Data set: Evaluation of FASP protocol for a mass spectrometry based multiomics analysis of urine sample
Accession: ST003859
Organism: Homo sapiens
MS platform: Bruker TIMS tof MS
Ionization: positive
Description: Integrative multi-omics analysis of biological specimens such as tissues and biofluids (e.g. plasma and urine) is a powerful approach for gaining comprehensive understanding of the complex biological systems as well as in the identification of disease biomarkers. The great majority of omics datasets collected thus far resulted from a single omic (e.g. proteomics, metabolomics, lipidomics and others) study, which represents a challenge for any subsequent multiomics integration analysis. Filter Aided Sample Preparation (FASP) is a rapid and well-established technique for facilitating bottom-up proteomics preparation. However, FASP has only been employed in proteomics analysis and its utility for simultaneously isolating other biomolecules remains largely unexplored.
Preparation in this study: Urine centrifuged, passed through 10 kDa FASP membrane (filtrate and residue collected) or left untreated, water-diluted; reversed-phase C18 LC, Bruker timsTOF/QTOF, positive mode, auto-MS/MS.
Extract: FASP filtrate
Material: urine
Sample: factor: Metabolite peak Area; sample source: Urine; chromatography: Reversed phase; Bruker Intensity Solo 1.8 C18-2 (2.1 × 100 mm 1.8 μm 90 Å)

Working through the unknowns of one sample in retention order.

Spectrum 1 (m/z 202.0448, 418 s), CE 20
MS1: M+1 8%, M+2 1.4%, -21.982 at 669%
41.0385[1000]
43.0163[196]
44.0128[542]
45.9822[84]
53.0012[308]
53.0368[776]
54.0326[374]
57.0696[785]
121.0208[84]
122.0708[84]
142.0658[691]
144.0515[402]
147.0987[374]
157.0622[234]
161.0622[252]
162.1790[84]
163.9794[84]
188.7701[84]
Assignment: The ion is C9H9NNaO3+. This ion alone may not settle the call.

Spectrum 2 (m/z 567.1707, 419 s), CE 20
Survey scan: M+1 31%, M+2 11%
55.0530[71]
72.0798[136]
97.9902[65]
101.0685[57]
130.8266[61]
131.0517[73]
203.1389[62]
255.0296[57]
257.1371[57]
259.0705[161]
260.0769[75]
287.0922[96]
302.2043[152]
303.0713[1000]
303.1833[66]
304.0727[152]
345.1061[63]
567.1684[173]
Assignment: By mass alone: 72.0798 C4H10N+, 55.0530 C4H7+.

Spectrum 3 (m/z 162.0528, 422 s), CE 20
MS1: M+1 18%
43.9829[208]
50.0149[225]
51.0226[1000] (C4H3+ loss of C5H5NO2)
53.0423[260]
60.0439[214]
77.0387[208] (C6H5+ loss of C3H3NO2)
85.9329[52]
100.9939[52]
105.0320[428] (C7H5O+ loss of C2H3NO)
108.8753[52]
144.0582[237]
Assignment: Ion formula probably C9H8NO2+. This scan alone may not settle the call.

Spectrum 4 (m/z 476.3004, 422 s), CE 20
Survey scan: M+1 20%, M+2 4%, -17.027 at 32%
44.0493[23]
45.0330[1000] (C2H5O+)
89.0573[78]
102.0536[24]
121.0449[34]
133.0841[141] (C6H13O3+)
144.0642[27]
163.0188[30]
177.1093[217] (C8H17O4+)
200.0314[38]
258.1391[28]
285.1308[22]
297.0855[73]
298.0877[22]
309.1886[32]
416.2564[31]
459.2745[187] (C20H43O11+ loss of NH3)
460.2757[37]
Assignment: [M+NH4]+ of C20H42O11; probably decaethylene glycol, OCCOCCOCCOCCOCCOCCOCCOCCOCCOCCO or a near isomer. Class: Organooxygen compounds.
Candidates for C20H42O11 [M+NH4]+, with the chance of each: 49% decaethylene glycol, OCCOCCOCCOCCOCCOCCOCCOCCOCCOCCO; 51% something else

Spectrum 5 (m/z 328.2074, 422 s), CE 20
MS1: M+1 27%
41.0375[147] (C3H5+)
43.0177[349] (C2H3O+)
44.0492[253] (C2H6N+)
45.0327[263] (C2H5O+)
55.0532[212] (C4H7+)
57.0324[251] (C3H5O+)
60.0800[661] (C3H10N+)
70.0646[194] (C4H8N+)
81.0687[109] (C6H9+)
85.0279[366] (C4H5O2+)
107.0834[204] (C8H11+)
110.0588[304] (C6H8NO+)
113.0213[110] (C5H5O3+)
149.0957[162] (C10H13O+ loss of C7H17NO4)
152.0689[663] (C8H10NO2+ loss of C9H20O3)
154.0846[1000] (C8H12NO2+ loss of C9H18O3)
169.0966[123]
328.2084[507] (C17H30NO5+ (precursor))
Assignment: Ion formula probably C17H30NO5+. This scan alone may not settle the call.

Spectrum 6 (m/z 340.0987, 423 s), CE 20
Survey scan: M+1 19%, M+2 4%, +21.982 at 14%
41.0383[55] (C3H5+)
42.0337[68] (C2H4N+)
43.0176[122] (C2H3O+)
43.0542[61] (C3H7+)
45.0332[133] (C2H5O+)
57.0319[54] (C3H5O+)
73.0276[66] (C3H5O2+)
95.0111[44] (C5H3O2+)
119.0473[85] (C8H7O+)
121.0278[63] (C7H5O2+)
141.0163[114] (C6H5O4+ loss of C9H13NO4)
147.0418[118] (C9H7O2+ loss of C6H11NO6)
149.0443[96] (C5H9O5+ loss of C10H9NO3)
159.0262[45] (C6H7O5+ loss of C9H11NO3)
162.0518[52]
163.0727[43] (C10H11O2+ loss of C5H7NO6)
164.0691[1000] (C9H10NO2+ loss of C6H8O6)
165.0705[91]
Assignment: Likely formula C15H17NO8 ([M+H]+, ion C15H18NO8+). Class: Organooxygen compounds.

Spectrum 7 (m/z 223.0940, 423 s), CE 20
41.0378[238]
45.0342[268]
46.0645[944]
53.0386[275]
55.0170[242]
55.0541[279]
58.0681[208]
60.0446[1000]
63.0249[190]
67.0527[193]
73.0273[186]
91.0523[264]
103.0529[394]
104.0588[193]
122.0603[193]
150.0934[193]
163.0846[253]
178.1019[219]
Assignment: Ion formula probably C12H15O4+. This scan alone may not settle the call. Much of the strong signal is not assigned to this ion.

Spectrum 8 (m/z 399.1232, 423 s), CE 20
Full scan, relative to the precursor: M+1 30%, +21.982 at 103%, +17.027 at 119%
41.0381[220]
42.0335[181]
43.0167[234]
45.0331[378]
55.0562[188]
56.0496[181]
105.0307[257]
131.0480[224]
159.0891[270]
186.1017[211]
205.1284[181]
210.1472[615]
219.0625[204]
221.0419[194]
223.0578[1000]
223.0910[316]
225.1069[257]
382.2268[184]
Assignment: Precursor loses C6H8O6 to 223.0910, C6H12O6 to 219.0625. By mass alone: 56.0496 C3H6N+, 45.0331 C2H5O+, 43.0167 C2H3O+, 42.0335 C2H4N+, 41.0381 C3H5+.

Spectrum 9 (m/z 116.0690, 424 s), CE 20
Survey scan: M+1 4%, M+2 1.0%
49.9613[56]
54.9900[56]
55.9336[175]
62.0149[137]
70.0644[1000] (C4H8N+ loss of CH2O2)
75.0000[250]
87.9613[56]
100.9055[56]
Assignment: [M+H]+ of C5H9NO2; best candidate, uncertain: Proline, O=C(O)C1CCCN1. Class: Carboxylic acids and derivatives.
Candidates for C5H9NO2 [M+H]+, with the chance of each: 52% Proline, O=C(O)C1CCCN1; 48% something else

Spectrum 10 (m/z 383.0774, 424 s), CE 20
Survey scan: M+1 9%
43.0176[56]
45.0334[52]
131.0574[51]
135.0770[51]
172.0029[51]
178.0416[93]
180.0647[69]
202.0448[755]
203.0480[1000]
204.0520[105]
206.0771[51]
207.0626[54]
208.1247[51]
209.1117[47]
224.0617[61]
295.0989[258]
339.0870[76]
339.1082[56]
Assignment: By mass alone: 45.0334 C2H5O+, 43.0176 C2H3O+.

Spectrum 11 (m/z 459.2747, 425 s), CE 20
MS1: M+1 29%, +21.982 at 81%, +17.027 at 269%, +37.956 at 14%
43.0180[48] (C2H3O+)
45.0331[1000] (C2H5O+)
59.0483[56] (C3H7O+)
61.0388[220]
62.0595[57]
89.0589[110] (C4H9O2+)
103.0371[68] (C4H7O3+)
131.0471[123] (C9H7O+)
133.0841[106] (C6H13O3+)
161.0568[64]
163.0722[55]
177.1085[77]
189.0527[74] (C11H9O3+)
218.0991[56]
223.0944[188] (C12H15O4+)
265.1026[55]
282.1058[66]
285.1781[49]
Assignment: [M+H]+ of C20H42O11; a weak lead is decaethylene glycol, OCCOCCOCCOCCOCCOCCOCCOCCOCCOCCO or something close to it. This scan alone may not settle the call.
Candidates for C20H42O11 [M+H]+, with the chance of each: 35% decaethylene glycol, OCCOCCOCCOCCOCCOCCOCCOCCOCCOCCO; 65% something else

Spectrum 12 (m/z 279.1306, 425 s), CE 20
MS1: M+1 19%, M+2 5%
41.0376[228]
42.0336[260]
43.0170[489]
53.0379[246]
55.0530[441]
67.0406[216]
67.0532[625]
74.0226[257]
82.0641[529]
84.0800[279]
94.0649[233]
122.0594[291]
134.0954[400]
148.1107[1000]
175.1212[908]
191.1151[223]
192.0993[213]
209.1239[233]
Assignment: By mass alone: 84.0800 C5H10N+, 74.0226 C2H4NO2+, 55.0530 C4H7+, 43.0170 C2H3O+, 42.0336 C2H4N+, 41.0376 C3H5+. Candidate ion formulas, none certain: C14H19N2O4+ (score 0.17, explains 96%).

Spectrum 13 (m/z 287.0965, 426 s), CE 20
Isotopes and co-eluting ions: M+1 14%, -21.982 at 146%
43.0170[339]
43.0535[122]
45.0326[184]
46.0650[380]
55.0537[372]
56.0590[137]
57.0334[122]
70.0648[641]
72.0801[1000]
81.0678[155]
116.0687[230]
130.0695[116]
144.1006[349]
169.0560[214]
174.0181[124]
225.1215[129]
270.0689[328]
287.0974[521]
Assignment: Precursor loses NH3 to 270.0689. By mass alone: 116.0687 C5H10NO2+, 72.0801 C4H10N+, 70.0648 C4H8N+, 57.0334 C3H5O+, 55.0537 C4H7+, 46.0650 C2H8N+, 45.0326 C2H5O+, 43.0535 C3H7+, 43.0170 C2H3O+.

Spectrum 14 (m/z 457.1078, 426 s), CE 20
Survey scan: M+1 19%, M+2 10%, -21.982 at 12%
45.0328[1000] (C2H5O+)
55.0533[195] (C4H7+)
57.0320[224] (C3H5O+)
61.0382[370]
109.0593[195]
119.0488[219] (C8H7O+)
133.0851[398] (C6H13O3+)
145.0738[240]
151.0381[219] (C8H7O3+)
163.0749[219] (C10H11O2+)
171.0788[313]
177.1111[366]
198.0859[289]
207.1216[219]
245.0778[244]
281.0753[825] (C15H14NaO4+ loss of C6H8O6)
282.0840[236]
337.0712[252] (C19H13O6+ loss of C2H9NaO4)
Assignment: Ion formula probably C21H22NaO10+.

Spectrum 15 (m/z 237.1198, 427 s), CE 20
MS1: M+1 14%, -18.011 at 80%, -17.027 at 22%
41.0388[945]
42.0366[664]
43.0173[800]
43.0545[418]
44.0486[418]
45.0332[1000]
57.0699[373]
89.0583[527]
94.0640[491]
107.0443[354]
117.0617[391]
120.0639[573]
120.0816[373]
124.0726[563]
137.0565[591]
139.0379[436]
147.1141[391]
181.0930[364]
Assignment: By mass alone: 120.0639 C4H10NO3+, 89.0583 C4H9O2+, 57.0699 C4H9+, 45.0332 C2H5O+, 44.0486 C2H6N+, 43.0545 C3H7+, 43.0173 C2H3O+, 41.0388 C3H5+. Candidate ion formulas, none certain: C12H17N2O3+ (score 0.36, explains 62%).
